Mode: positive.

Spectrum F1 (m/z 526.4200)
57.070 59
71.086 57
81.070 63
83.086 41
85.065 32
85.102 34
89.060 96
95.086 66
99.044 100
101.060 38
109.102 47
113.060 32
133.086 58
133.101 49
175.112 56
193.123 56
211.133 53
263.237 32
Fragments with one fitting formula: 95.086 C7H11+, 89.060 C4H9O2+, 81.070 C6H9+. Often a marker: 89.060 (polyethylene glycol unit); isomers are possible. Observed at 310 s.

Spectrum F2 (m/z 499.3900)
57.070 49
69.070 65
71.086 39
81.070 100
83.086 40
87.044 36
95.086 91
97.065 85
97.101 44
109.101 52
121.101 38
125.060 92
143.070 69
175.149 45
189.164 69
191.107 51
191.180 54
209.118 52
Fragments with one fitting formula: 95.086 C7H11+, 81.070 C6H9+, 69.070 C5H9+. Ranked ion formulas (unconfirmed): C31H51N2O3+ (100% of fragment height). Observed at 310 s.

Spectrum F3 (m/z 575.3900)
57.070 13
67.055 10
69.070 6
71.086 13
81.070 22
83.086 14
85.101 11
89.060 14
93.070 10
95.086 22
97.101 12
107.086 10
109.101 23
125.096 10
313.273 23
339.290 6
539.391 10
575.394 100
Fragments with one fitting formula: 89.060 C4H9O2+, 83.086 C6H11+, 81.070 C6H9+. Often a marker: 89.060 (polyethylene glycol unit); isomers are possible. Observed at 311 s.

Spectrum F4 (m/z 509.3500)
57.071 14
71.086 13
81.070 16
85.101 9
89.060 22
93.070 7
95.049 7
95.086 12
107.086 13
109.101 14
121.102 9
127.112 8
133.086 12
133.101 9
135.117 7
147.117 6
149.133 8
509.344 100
Tentative composition C27H50NaO7+. Observed at 311 s.

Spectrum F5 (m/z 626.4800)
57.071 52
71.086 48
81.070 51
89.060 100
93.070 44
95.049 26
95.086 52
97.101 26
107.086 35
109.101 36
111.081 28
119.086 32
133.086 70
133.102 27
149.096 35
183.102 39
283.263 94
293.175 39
Ion C32H68NO10+, likely [M+NH4]+ of C32H64O10; structure open. Class: Fatty Acyls. A better scan would help confirm this. Observed at 311 s.
Structure candidates for C32H64O10 [M+NH4]+, most likely first: CCCCCCCCCCCCCCCC(=O)OCCOCCOCCOCCOCCOCCOCCOCCO (0.42) | something else (0.58)

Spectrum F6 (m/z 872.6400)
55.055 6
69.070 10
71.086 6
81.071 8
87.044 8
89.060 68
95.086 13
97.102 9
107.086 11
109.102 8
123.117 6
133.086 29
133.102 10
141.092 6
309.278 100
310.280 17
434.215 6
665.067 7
Ion C44H90NO15+, likely [M+NH4]+ of C44H86O15; structure open. Observed at 312 s.
Structure candidates for C44H86O15 [M+NH4]+, most likely first: CCCCCCCCC=CCCCCCCCC(=O)OCCOCCOCCOCCOCCOCCOCCOCCOCCOCCOCCOCCOCCO (in silico) (0.20) | something else (0.80)

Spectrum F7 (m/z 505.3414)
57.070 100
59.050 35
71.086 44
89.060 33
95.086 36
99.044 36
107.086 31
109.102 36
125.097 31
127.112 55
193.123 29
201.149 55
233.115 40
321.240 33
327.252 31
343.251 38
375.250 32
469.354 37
Fragments with one fitting formula: 109.102 C8H13+, 71.086 C5H11+, 57.070 C4H9+. Observed at 312 s.

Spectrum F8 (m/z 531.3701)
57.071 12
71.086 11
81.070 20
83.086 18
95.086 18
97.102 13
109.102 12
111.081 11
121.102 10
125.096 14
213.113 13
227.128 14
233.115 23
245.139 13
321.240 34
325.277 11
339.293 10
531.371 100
Ion C27H56KO7+, likely [M+K]+ of C27H56O7; structure open. Another ion of the same compound would help confirm this. Observed at 312 s.

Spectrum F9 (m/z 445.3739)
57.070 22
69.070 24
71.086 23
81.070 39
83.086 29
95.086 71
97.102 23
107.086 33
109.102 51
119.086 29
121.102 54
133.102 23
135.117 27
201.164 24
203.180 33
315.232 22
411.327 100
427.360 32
Fragments with one fitting formula: 109.102 C8H13+, 107.086 C8H11+, 81.070 C6H9+. Ranked ion formulas (unconfirmed): C26H53O3S+ (96% of fragment height). Observed at 313 s.

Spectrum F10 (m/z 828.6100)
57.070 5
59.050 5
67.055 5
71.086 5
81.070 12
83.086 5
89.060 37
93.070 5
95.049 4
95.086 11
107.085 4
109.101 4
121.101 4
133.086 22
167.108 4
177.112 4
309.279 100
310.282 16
[M+NH4]+ of C42H82O14; a weak lead is CCCCCCCCC=CCCCCCCCC(=O)OCCOCCOCCOCCOCCOCCOCCOCCOCCOCCOCCOCCO or something close to it. Observed at 313 s.
Structure candidates for C42H82O14 [M+NH4]+, most likely first: CCCCCCCCC=CCCCCCCCC(=O)OCCOCCOCCOCCOCCOCCOCCOCCOCCOCCOCCOCCO (0.66) | something else (0.34)

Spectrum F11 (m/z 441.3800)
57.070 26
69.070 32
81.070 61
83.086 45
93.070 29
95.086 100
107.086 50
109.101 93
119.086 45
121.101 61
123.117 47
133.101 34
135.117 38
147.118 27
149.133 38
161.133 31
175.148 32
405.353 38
Fragments with one fitting formula: 109.101 C8H13+, 95.086 C7H11+, 81.070 C6H9+. Ranked ion formulas (unconfirmed): C24H49N4O3+ (95% of fragment height). If right, neutral C24H48N4O3, [M+H]+. Observed at 313 s.

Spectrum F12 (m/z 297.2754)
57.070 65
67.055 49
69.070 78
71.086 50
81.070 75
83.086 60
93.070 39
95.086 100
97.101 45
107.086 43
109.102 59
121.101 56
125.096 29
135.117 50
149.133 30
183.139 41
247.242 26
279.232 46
A weak lead: FA 18:1 methyl ester, C19H36O2, [M+H]+. Observed at 313 s.

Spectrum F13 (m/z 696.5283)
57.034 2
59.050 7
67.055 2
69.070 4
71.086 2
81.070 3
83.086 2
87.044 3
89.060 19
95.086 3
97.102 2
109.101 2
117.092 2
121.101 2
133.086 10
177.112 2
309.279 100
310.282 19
[M+NH4]+ of C36H70O11; a weak lead is CCCCCCCCC=CCCCCCCCC(=O)OCCOCCOCCOCCOCCOCCOCCOCCOCCO or something close to it. Class: Fatty Acyls. Observed at 314 s.
Structure candidates for C36H70O11 [M+NH4]+, most likely first: CCCCCCCCC=CCCCCCCCC(=O)OCCOCCOCCOCCOCCOCCOCCOCCOCCO (0.65) | something else (0.35)

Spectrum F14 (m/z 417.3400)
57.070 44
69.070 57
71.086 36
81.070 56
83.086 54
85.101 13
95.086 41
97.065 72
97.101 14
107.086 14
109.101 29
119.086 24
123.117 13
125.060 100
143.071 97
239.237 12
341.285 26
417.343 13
Tentative composition C27H45O3+. A better scan would help confirm this. Observed at 314 s.

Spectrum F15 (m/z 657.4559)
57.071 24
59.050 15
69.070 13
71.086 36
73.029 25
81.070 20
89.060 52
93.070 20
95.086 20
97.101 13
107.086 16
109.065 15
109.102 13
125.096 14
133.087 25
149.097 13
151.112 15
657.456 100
Tentative composition C36H65O10+. Another ion of the same compound would help confirm this. Observed at 315 s.

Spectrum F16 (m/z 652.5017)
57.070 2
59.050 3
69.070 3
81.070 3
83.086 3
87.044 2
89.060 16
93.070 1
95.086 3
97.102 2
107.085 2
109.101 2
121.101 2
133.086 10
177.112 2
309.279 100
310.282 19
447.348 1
[M+NH4]+ of C34H66O10; a weak lead is CCCCCCCCC=CCCCCCCCC(=O)OCCOCCOCCOCCOCCOCCOCCOCCO or something close to it. Class: Fatty Acyls. Observed at 315 s.
Structure candidates for C34H66O10 [M+NH4]+, most likely first: CCCCCCCCC=CCCCCCCCC(=O)OCCOCCOCCOCCOCCOCCOCCOCCO (0.59) | something else (0.41)

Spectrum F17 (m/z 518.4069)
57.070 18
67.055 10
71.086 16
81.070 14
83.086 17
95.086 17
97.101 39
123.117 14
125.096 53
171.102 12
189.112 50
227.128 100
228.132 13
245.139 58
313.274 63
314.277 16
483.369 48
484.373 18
Mass differences fit H2O + NH3 to 483.369. Tentative composition C28H56NO7+. Observed at 315 s.

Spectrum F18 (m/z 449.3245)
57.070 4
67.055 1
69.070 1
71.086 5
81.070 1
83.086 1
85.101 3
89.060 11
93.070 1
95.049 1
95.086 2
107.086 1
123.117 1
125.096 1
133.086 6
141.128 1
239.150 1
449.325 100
Tentative composition C25H46NaO5+. Observed at 316 s.

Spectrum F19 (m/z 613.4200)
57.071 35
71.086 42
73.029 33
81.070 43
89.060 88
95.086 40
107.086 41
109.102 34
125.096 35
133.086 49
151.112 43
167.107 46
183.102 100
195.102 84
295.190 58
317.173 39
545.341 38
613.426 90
Fragments with one fitting formula: 89.060 C4H9O2+, 81.070 C6H9+, 71.086 C5H11+. Often a marker: 89.060 (polyethylene glycol unit); isomers are possible. Observed at 316 s.

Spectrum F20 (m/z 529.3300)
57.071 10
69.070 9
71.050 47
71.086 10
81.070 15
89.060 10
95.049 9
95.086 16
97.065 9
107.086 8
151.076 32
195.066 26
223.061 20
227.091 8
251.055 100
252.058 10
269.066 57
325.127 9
Fragments with one fitting formula: 95.086 C7H11+, 81.070 C6H9+, 71.086 C5H11+. Ranked ion formulas (unconfirmed): C28H50O7P+ (100% of fragment height). Observed at 316 s.

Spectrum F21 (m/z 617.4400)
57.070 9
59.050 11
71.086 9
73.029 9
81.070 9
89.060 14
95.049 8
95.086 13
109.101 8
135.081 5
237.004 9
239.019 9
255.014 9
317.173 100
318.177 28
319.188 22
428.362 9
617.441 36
Fragments with one fitting formula: 95.086 C7H11+, 89.060 C4H9O2+, 59.050 C3H7O+. Observed at 316 s.

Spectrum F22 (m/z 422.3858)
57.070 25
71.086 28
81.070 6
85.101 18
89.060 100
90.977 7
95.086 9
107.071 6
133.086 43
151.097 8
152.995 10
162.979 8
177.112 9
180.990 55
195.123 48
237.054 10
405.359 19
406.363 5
Mass differences fit NH3 to 405.359. Ion C23H52NO5+, likely [M+NH4]+ of C23H48O5; structure open. Observed at 317 s.
Structure candidates for C23H48O5 [M+NH4]+, most likely first: 2-[2-[2-(2-pentadecoxyethoxy)ethoxy]ethoxy]ethanol, CCCCCCCCCCCCCCCOCCOCCOCCOCCO (0.42) | something else (0.58)

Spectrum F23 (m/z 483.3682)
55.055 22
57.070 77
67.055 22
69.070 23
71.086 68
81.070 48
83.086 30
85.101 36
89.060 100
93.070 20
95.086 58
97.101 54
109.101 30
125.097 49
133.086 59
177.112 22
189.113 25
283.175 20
Fragments with one fitting formula: 89.060 C4H9O2+, 71.086 C5H11+, 57.070 C4H9+. Often a marker: 89.060 (polyethylene glycol unit); isomers are possible. Ranked ion formulas (unconfirmed): C28H51O6+ (96% of fragment height). If right, neutral C28H50O6, [M+H]+. Observed at 317 s.

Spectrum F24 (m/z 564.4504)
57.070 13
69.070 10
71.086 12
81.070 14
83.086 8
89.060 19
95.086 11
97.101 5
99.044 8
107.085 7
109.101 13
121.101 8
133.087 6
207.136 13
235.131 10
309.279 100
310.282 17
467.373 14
[M+NH4]+ of C30H58O8; a weak lead is CCCCCCCCC=CCCCCCCCC(=O)OCCOCCOCCOCCOCCOCCO or something close to it. Class: Fatty Acyls. Observed at 317 s.
Structure candidates for C30H58O8 [M+NH4]+, most likely first: CCCCCCCCC=CCCCCCCCC(=O)OCCOCCOCCOCCOCCOCCO (0.64) | something else (0.36)

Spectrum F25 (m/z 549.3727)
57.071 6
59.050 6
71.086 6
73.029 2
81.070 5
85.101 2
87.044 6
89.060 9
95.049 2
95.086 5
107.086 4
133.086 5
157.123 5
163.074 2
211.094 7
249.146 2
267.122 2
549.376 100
Tentative composition C30H54NaO7+. Observed at 318 s.

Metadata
Organism or sample type: Homo sapiens
MS platform: Q Exactive
This injection: material: arm skin swab; time: day 7; extract: ethanol-water (9:1); method: C18 reverse phase, positive ESI, Q Exactive
MassIVE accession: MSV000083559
